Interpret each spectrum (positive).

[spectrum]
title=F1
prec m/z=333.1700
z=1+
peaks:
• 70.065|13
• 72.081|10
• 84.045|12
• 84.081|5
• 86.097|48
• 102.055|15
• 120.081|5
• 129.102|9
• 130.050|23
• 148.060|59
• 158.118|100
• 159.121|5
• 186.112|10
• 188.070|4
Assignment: Low-mass fragments fit 158.118 C8H16NO2+, 130.050 C5H8NO3+, 120.081 C8H10N+, 102.055 C4H8NO2+, 86.097 C5H12N+, 84.081 C5H10N+, 84.045 C4H6NO+, 72.081 C4H10N+, 70.065 C4H8N+. Observed at 97 s.

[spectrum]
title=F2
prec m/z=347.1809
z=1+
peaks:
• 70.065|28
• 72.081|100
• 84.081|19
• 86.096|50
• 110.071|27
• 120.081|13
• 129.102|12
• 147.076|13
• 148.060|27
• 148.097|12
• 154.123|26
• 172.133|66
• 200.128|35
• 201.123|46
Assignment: Best ion formula, uncertain: C15H27N2O7+. (p = 0.59). Observed at 98 s.
Peak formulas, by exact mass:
- m/z 201.123 C9H17N2O3+ loss of C6H10O4
- m/z 200.128 C10H18NO3+ loss of C5H9NO4
- m/z 172.133 C9H18NO2+ loss of C6H9NO5
- m/z 154.123 C9H16NO+ loss of C6H11NO6
- m/z 148.097 C6H14NO3+ loss of C9H13NO4
- m/z 148.060 C5H10NO4+ loss of C10H17NO3
- m/z 147.076 C5H11N2O3+
- m/z 129.102 C6H13N2O+
- m/z 120.081 C8H10N+
- m/z 86.096 C5H12N+
- m/z 84.081 C5H10N+
- m/z 72.081 C4H10N+
- m/z 70.065 C4H8N+

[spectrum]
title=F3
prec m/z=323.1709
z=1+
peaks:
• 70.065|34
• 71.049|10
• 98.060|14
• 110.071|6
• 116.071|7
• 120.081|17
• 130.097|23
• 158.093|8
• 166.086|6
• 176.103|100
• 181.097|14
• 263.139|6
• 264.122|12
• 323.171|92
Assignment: Likely formula C15H22N4O4 ([M+H]+, ion C15H23N4O4+). Likely class: Carboxylic acids and derivatives. This scan alone may not settle the call. (p = 0.82). Observed at 99 s.
Peak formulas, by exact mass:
- m/z 323.171 C15H23N4O4+ precursor
- m/z 264.122 C14H18NO4+ loss of CH5N3
- m/z 263.139 C14H19N2O3+ loss of CH4N2O
- m/z 181.097 C9H13N2O2+ loss of C6H10N2O2
- m/z 176.103 C6H14N3O3+ loss of C9H9NO
- m/z 166.086 C9H12NO2+ loss of C6H11N3O2
- m/z 158.093 C6H12N3O2+ loss of C9H11NO2
- m/z 130.097 C5H12N3O+ loss of C10H11NO3
- m/z 120.081 C8H10N+
- m/z 116.071 C5H10NO2+
- m/z 110.071 C5H8N3+
- m/z 98.060 C5H8NO+
- m/z 71.049 C4H7O+
- m/z 70.065 C4H8N+

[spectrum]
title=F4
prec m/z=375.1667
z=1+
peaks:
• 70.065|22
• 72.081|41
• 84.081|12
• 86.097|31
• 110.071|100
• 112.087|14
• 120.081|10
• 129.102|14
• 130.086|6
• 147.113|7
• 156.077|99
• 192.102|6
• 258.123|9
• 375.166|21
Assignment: [M+H]+ of C18H22N4O5; a weak lead is CCOC(=O)NC(Cc1ccccc1)C(=O)NC(Cc1cnc[nH]1)C(=O)O or something close to it. (p = 0.50). Observed at 101 s.
Peak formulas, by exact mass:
- m/z 375.166 C18H23N4O5+ precursor
- m/z 258.123 C14H16N3O2+ loss of C4H7NO3
- m/z 192.102 C11H14NO2+ loss of C7H9N3O3
- m/z 156.077 C6H10N3O2+
- m/z 147.113 C6H15N2O2+
- m/z 130.086 C6H12NO2+
- m/z 129.102 C6H13N2O+
- m/z 120.081 C8H10N+
- m/z 112.087 C5H10N3+
- m/z 110.071 C5H8N3+
- m/z 86.097 C5H12N+
- m/z 84.081 C5H10N+
- m/z 72.081 C4H10N+
- m/z 70.065 C4H8N+

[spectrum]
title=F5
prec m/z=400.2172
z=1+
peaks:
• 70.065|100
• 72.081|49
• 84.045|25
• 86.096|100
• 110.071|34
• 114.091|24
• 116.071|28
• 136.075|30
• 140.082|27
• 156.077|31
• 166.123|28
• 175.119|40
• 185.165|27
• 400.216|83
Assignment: Ion formula C16H34NO10+; adduct and structure open. Likely class: Carboxylic acids and derivatives. This scan alone may not settle the call. (p = 0.91). Observed at 101 s.
Peak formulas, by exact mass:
- m/z 400.216 C16H34NO10+ precursor
- m/z 166.123 C10H16NO+

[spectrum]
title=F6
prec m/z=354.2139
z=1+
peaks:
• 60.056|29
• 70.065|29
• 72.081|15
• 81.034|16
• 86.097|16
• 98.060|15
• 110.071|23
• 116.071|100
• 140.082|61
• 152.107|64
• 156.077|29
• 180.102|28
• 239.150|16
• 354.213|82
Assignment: Best ion formula, uncertain: C16H28N5O4+. Another ion of the same compound would help confirm this. (p = 0.64). Observed at 103 s.
Peak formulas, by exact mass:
- m/z 354.213 C16H28N5O4+ precursor
- m/z 239.150 C11H19N4O2+ loss of C5H9NO2
- m/z 180.102 C10H14NO2+ loss of C6H14N4O2
- m/z 156.077 C6H10N3O2+ loss of C10H18N2O2
- m/z 152.107 C9H14NO+
- m/z 140.082 C6H10N3O+
- m/z 116.071 C5H10NO2+
- m/z 110.071 C5H8N3+
- m/z 98.060 C5H8NO+
- m/z 86.097 C5H12N+
- m/z 81.034 C5H5O+
- m/z 72.081 C4H10N+
- m/z 70.065 C4H8N+

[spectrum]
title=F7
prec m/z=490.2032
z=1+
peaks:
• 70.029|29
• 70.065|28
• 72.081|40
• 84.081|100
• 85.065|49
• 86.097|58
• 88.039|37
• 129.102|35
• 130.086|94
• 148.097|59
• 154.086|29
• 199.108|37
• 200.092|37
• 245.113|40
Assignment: Formula candidates: C20H32N3O11+ (score 0.39, explains 100%). Low-mass fragments fit 148.097 C6H14NO3+, 88.039 C3H6NO2+, 86.097 C5H12N+, 85.065 C5H9O+, 84.081 C5H10N+, 72.081 C4H10N+, 70.065 C4H8N+, 70.029 C3H4NO+. Observed at 103 s.

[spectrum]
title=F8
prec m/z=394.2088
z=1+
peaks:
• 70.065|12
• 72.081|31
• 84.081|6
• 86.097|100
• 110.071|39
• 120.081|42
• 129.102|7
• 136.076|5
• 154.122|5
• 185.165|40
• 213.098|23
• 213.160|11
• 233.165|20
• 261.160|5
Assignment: Formula candidates: C18H28N5O5+ (score 0.10, explains 98%). Low-mass fragments fit 136.076 C8H10NO+, 120.081 C8H10N+, 110.071 C5H8N3+, 86.097 C5H12N+, 84.081 C5H10N+, 72.081 C4H10N+, 70.065 C4H8N+. Observed at 104 s.

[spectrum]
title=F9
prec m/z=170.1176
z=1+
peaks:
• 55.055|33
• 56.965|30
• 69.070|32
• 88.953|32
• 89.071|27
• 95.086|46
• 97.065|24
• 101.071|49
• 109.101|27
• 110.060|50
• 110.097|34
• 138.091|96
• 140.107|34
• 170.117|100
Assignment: Likely formula C9H15NO2 ([M+H]+, ion C9H16NO2+). (p = 0.78). Observed at 106 s.
Peak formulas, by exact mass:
- m/z 170.117 C9H16NO2+ precursor
- m/z 140.107 C8H14NO+ loss of CH2O
- m/z 138.091 C8H12NO+ loss of CH4O
- m/z 110.097 C7H12N+ loss of C2H4O2
- m/z 110.060 C6H8NO+ loss of C3H8O
- m/z 109.101 C8H13+ loss of CH3NO2
- m/z 97.065 C6H9O+ loss of C3H7NO
- m/z 95.086 C7H11+ loss of C2H5NO2
- m/z 69.070 C5H9+ loss of C4H7NO2
- m/z 55.055 C4H7+ loss of C5H9NO2

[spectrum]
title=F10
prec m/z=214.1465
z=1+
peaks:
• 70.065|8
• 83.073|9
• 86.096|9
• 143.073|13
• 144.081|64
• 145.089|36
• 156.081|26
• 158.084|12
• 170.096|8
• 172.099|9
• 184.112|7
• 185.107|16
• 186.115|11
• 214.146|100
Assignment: Losses from the precursor: C2H4 to 186.115, C3H6 to 172.099, C4H8 to 158.084. Low-mass fragments fit 170.096 C12H12N+, 156.081 C11H10N+, 144.081 C10H10N+. Observed at 106 s.

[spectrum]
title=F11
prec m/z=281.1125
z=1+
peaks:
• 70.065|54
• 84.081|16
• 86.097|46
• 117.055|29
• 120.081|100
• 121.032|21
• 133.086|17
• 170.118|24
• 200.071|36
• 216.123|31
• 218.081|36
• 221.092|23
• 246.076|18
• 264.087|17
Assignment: Likely Asp-Phe, NC(CC(=O)O)C(=O)NC(Cc1ccccc1)C(=O)O or a close isomer (C13H16N2O5, [M+H]+). (p = 0.79). Observed at 107 s.
Peak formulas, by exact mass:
- m/z 264.087 C13H14NO5+ loss of NH3
- m/z 246.076 C13H12NO4+ loss of H2O + NH3
- m/z 221.092 C11H13N2O3+ loss of C2H4O2
- m/z 218.081 C12H12NO3+ loss of CH5NO2
- m/z 200.071 C12H10NO2+ loss of CH7NO3
- m/z 133.086 C6H13O3+ loss of C7H4N2O2
- m/z 120.081 C8H10N+ loss of C5H7NO5
- m/z 117.055 C5H9O3+ loss of C8H8N2O2
- m/z 86.097 C5H12N+ loss of C8H5NO5
- m/z 84.081 C5H10N+ loss of C8H7NO5
- m/z 70.065 C4H8N+
Structure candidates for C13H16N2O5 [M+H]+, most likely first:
- Asp-Phe, NC(CC(=O)O)C(=O)NC(Cc1ccccc1)C(=O)O (0.79)
- H-phe-asp-oh, NC(Cc1ccccc1)C(=O)NC(CC(=O)O)C(=O)O (0.03)
- other (0.18)

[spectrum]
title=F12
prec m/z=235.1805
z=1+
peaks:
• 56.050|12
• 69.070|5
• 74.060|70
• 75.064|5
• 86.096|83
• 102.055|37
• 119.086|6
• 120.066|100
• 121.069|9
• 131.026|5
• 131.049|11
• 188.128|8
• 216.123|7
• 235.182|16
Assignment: Best ion formula, uncertain: C14H23N2O+. Likely class: Carboxylic acids and derivatives. (p = 0.68). Observed at 108 s.
Peak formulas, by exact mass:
- m/z 235.182 C14H23N2O+ precursor
- m/z 119.086 C9H11+ loss of C5H12N2O
- m/z 86.096 C5H12N+ loss of C9H11NO
- m/z 74.060 C3H8NO+ loss of C11H15N
- m/z 69.070 C5H9+ loss of C9H14N2O
- m/z 56.050 C3H6N+ loss of C11H17NO

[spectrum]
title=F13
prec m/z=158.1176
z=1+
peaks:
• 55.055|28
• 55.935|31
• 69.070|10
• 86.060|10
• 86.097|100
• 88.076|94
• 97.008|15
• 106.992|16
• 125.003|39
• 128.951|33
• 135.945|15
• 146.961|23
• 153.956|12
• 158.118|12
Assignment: Ion formula C8H16NO2+; adduct and structure open. This scan alone may not settle the call. (p = 0.91). Observed at 109 s.
Peak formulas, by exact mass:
- m/z 158.118 C8H16NO2+ precursor
- m/z 88.076 C4H10NO+ loss of C4H6O
- m/z 86.097 C5H12N+ loss of C3H4O2
- m/z 86.060 C4H8NO+ loss of C4H8O
- m/z 69.070 C5H9+ loss of C3H7NO2
- m/z 55.055 C4H7+ loss of C4H9NO2

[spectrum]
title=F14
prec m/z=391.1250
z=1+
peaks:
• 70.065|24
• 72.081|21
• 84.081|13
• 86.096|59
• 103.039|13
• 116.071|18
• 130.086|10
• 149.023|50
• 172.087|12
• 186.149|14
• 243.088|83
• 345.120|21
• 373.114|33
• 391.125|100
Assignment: [M+H]+ of C17H18N4O7; a weak lead is Cc1cc2nc3c(=O)[nH]c(=O)nc-3n(CC(O)C(O)C(O)C(=O)O)c2cc1C or something close to it. Likely class: Pteridines and derivatives. (p = 0.52). Observed at 111 s.
Peak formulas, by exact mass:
- m/z 391.125 C17H19N4O7+ precursor
- m/z 373.114 C17H17N4O6+ loss of H2O
- m/z 345.120 C16H17N4O5+ loss of CH2O2
- m/z 172.087 C10H10N3+
- m/z 149.023 C8H5O3+
- m/z 130.086 C6H12NO2+
- m/z 116.071 C5H10NO2+
- m/z 103.039 C4H7O3+
- m/z 86.096 C5H12N+
- m/z 84.081 C5H10N+
- m/z 72.081 C4H10N+
- m/z 70.065 C4H8N+
Structure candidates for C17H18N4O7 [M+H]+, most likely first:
- Cc1cc2nc3c(=O)[nH]c(=O)nc-3n(CC(O)C(O)C(O)C(=O)O)c2cc1C (0.39)
- other (0.61)

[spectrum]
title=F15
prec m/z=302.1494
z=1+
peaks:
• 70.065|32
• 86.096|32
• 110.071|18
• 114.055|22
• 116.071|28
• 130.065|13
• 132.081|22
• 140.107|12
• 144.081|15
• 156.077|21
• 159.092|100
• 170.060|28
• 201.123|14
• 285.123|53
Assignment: Likely trp-pro, NC(Cc1c[nH]c2ccccc12)C(=O)N1CCCC1C(=O)O or a close isomer (C16H19N3O3, [M+H]+). Likely class: Carboxylic acids and derivatives. (p = 0.76). Observed at 111 s.
Peak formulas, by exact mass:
- m/z 285.123 C16H17N2O3+ loss of NH3
- m/z 170.060 C11H8NO+ loss of C5H12N2O2
- m/z 159.092 C10H11N2+ loss of C6H9NO3
- m/z 156.077 C6H10N3O2+ loss of C10H10O
- m/z 144.081 C10H10N+ loss of C6H10N2O3
- m/z 140.107 C8H14NO+ loss of C8H6N2O2
- m/z 132.081 C9H10N+ loss of C7H10N2O3
- m/z 130.065 C9H8N+ loss of C7H12N2O3
- m/z 116.071 C5H10NO2+ loss of C11H10N2O
- m/z 114.055 C5H8NO2+ loss of C11H12N2O
- m/z 110.071 C5H8N3+ loss of C11H12O3
- m/z 86.096 C5H12N+
- m/z 70.065 C4H8N+
Structure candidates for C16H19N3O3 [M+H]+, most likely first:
- trp-pro, NC(Cc1c[nH]c2ccccc12)C(=O)N1CCCC1C(=O)O (0.76)
- other (0.24)

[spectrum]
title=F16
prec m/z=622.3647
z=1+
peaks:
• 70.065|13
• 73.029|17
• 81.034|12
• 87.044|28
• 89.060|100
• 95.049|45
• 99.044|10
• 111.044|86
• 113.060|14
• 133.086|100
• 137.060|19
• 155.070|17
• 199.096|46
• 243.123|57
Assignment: Formula candidates: C26H56NO15+ (score 0.40, explains 100%). Low-mass fragments fit 89.060 C4H9O2+, 87.044 C4H7O2+, 81.034 C5H5O+, 73.029 C3H5O2+, 70.065 C4H8N+. Observed at 115 s.

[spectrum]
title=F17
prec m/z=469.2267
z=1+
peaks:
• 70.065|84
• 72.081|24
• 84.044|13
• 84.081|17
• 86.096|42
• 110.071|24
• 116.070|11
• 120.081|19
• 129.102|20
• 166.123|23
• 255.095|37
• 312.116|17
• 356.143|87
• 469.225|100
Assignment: Low-mass fragments fit 166.123 C10H16NO+, 120.081 C8H10N+, 116.070 C5H10NO2+, 110.071 C5H8N3+, 86.096 C5H12N+, 84.081 C5H10N+, 84.044 C4H6NO+, 72.081 C4H10N+, 70.065 C4H8N+. Observed at 116 s.

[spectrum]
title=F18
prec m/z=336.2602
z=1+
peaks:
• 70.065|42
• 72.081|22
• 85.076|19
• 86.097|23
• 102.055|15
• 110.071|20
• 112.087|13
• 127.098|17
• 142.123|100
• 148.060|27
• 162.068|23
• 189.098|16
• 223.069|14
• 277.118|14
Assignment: Formula candidates: C14H34N5O4+ (score 0.09, explains 83%). Low-mass fragments fit 127.098 C5H11N4+, 110.071 C5H8N3+, 102.055 C4H8NO2+, 86.097 C5H12N+, 85.076 C4H9N2+, 72.081 C4H10N+, 70.065 C4H8N+. Observed at 117 s.

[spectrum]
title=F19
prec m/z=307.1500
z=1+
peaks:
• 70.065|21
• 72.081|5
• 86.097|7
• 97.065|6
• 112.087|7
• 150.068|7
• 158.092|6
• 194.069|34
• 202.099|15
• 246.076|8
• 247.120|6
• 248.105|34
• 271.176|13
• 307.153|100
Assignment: Low-mass fragments fit 158.092 C6H12N3O2+, 86.097 C5H12N+, 72.081 C4H10N+, 70.065 C4H8N+. Observed at 119 s.

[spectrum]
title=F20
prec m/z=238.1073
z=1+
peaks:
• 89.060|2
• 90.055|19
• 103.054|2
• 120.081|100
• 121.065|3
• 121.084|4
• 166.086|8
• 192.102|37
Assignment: [M+H]+ of C12H15NO4; best candidate, uncertain: N-lactoyl-phenylalanine, CC(O)C(=O)NC(Cc1ccccc1)C(=O)O. Likely class: Carboxylic acids and derivatives. (p = 0.59). Observed at 121 s.
Peak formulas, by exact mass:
- m/z 192.102 C11H14NO2+ loss of CH2O2
- m/z 166.086 C9H12NO2+ loss of C3H4O2
- m/z 120.081 C8H10N+ loss of C4H6O4
- m/z 90.055 C3H8NO2+ loss of C9H8O2
Structure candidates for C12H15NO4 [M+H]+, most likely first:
- N-lactoyl-phenylalanine, CC(O)C(=O)NC(Cc1ccccc1)C(=O)O (0.59)
- 3-hydroxypropionyl phenylalanine, O=C(CCO)NC(Cc1ccccc1)C(=O)O (0.07)
- other (0.34)

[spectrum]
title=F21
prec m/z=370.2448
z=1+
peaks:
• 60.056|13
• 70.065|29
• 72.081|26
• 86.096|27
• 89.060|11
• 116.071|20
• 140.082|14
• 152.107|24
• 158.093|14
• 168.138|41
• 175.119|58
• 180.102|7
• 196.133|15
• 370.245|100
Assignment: Likely formula C17H31N5O4 ([M+H]+, ion C17H32N5O4+). (p = 0.78). Observed at 123 s.
Peak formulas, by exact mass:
- m/z 370.245 C17H32N5O4+ precursor
- m/z 196.133 C11H18NO2+ loss of C6H14N4O2
- m/z 180.102 C10H14NO2+ loss of C7H18N4O2
- m/z 175.119 C6H15N4O2+ loss of C11H17NO2
- m/z 168.138 C10H18NO+
- m/z 158.093 C6H12N3O2+
- m/z 152.107 C9H14NO+
- m/z 140.082 C6H10N3O+
- m/z 116.071 C5H10NO2+
- m/z 86.096 C5H12N+
- m/z 72.081 C4H10N+
- m/z 70.065 C4H8N+

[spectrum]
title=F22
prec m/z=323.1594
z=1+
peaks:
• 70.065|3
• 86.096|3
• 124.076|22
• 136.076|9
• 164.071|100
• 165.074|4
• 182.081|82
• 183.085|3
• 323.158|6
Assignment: Best ion formula, uncertain: C16H23N2O5+. (p = 0.51). Observed at 123 s.
Peak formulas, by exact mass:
- m/z 323.158 C16H23N2O5+ precursor
- m/z 182.081 C9H12NO3+ loss of C7H11NO2
- m/z 164.071 C9H10NO2+ loss of C7H13NO3
- m/z 136.076 C8H10NO+ loss of C8H13NO4
- m/z 124.076 C7H10NO+ loss of C9H13NO4

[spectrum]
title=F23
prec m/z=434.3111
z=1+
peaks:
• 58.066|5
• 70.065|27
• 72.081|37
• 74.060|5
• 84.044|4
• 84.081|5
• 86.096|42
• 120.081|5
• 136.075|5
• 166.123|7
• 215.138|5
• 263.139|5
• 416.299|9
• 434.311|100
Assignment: Losses from the precursor: H2O to 416.299. Low-mass fragments fit 120.081 C8H10N+, 86.096 C5H12N+, 84.081 C5H10N+, 84.044 C4H6NO+, 74.060 C3H8NO+, 72.081 C4H10N+, 70.065 C4H8N+, 58.066 C3H8N+. Observed at 124 s.

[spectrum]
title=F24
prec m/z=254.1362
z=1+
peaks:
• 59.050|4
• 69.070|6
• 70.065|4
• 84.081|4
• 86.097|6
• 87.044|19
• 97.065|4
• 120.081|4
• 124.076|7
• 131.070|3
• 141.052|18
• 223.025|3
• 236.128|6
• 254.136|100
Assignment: Likely formula C11H21NO4 ([M+Na]+, ion C11H21NNaO4+). Likely class: Carboxylic acids and derivatives. Another ion of the same compound would help confirm this. (p = 0.88). Observed at 128 s.
Peak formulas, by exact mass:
- m/z 254.136 C11H21NNaO4+ precursor
- m/z 141.052 C5H10NaO3+ loss of C6H11NO
- m/z 131.070 C6H11O3+ loss of C5H10NNaO
- m/z 124.076 C7H10NO+ loss of C4H11NaO3
- m/z 120.081 C8H10N+ loss of C3H11NaO4
- m/z 97.065 C6H9O+ loss of C5H12NNaO3
- m/z 87.044 C4H7O2+ loss of C7H14NNaO2
- m/z 86.097 C5H12N+ loss of C6H9NaO4
- m/z 84.081 C5H10N+ loss of C6H11NaO4
- m/z 70.065 C4H8N+ loss of C7H13NaO4
- m/z 69.070 C5H9+ loss of C6H12NNaO4
- m/z 59.050 C3H7O+ loss of C8H14NNaO3

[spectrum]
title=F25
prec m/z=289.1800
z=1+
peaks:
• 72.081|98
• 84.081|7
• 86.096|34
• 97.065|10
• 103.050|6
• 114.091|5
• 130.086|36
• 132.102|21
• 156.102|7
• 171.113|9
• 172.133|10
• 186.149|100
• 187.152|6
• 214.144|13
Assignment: Low-mass fragments fit 97.065 C6H9O+, 86.096 C5H12N+, 84.081 C5H10N+, 72.081 C4H10N+. Observed at 128 s.

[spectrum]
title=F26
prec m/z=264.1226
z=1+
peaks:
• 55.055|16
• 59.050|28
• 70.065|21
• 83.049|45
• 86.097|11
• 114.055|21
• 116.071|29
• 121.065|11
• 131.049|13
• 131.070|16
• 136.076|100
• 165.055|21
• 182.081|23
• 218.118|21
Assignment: Likely CCC=CC(=O)NC(Cc1ccc(O)cc1)C(=O)O (C14H17NO4, [M+H]+). (p = 0.81). Observed at 129 s.
Peak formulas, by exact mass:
- m/z 218.118 C13H16NO2+ loss of CH2O2
- m/z 182.081 C9H12NO3+ (piece *NC(Cc1ccc(O)cc1)C(=O)O)
- m/z 165.055 C9H9O3+ (piece *C(Cc1ccc(O)cc1)C(=O)O)
- m/z 136.076 C8H10NO+ tyrosine immonium
- m/z 131.070 C6H11O3+ loss of C8H7NO
- m/z 131.049 C9H7O+ loss of C5H11NO3
- m/z 121.065 C8H9O+ loss of C6H9NO3
- m/z 116.071 C5H10NO2+ loss of C9H8O2
- m/z 114.055 C5H8NO2+ loss of C9H10O2
- m/z 86.097 C5H12N+ loss of C9H6O4
- m/z 83.049 C5H7O+ (piece *C(=O)C=CCC)
- m/z 70.065 C4H8N+ loss of C10H10O4
- m/z 59.050 C3H7O+
- m/z 55.055 C4H7+ (piece *C=CCC)
Structure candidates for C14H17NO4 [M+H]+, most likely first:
- CCC=CC(=O)NC(Cc1ccc(O)cc1)C(=O)O (0.81)
- other (0.19)

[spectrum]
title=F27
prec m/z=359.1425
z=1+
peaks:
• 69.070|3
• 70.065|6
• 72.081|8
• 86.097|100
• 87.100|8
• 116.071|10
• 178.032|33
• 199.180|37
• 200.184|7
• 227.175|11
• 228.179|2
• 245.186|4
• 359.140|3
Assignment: Low-mass fragments fit 116.071 C5H10NO2+, 86.097 C5H12N+, 72.081 C4H10N+, 70.065 C4H8N+. Observed at 131 s.

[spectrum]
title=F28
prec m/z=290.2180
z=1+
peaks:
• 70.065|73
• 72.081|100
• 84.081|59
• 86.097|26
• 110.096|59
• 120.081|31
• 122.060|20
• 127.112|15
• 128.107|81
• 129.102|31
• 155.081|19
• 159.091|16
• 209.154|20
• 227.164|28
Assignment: Low-mass fragments fit 86.097 C5H12N+, 84.081 C5H10N+, 72.081 C4H10N+, 70.065 C4H8N+. Observed at 132 s.

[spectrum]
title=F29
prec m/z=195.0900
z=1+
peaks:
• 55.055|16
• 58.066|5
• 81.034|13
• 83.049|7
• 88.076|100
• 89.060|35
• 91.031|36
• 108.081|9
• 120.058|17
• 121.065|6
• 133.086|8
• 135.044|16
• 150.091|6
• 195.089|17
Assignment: Losses from the precursor: C2H5NO2 to 120.058. Low-mass fragments fit 89.060 C4H9O2+, 88.076 C4H10NO+, 58.066 C3H8N+, 55.055 C4H7+. Observed at 133 s.

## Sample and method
Source given for the study: environmental samples
Acquired on: Q Exactive
Preparation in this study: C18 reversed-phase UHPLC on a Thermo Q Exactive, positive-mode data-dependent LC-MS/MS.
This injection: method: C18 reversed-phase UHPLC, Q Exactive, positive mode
Dataset: EMP 500 Metabolomics
Keywords: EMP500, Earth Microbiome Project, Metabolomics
